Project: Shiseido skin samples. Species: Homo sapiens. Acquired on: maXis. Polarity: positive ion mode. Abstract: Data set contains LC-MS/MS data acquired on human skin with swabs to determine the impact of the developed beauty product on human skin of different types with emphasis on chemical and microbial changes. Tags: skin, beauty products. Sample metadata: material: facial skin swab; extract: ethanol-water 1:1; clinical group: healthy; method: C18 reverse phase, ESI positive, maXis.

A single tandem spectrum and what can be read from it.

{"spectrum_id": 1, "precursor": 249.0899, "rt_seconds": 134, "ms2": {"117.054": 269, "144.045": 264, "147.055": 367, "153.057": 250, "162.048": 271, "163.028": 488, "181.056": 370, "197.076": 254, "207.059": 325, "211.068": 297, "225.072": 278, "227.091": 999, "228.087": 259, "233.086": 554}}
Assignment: Small ions: 117.054 C5H9O3+. No confident formula. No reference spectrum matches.
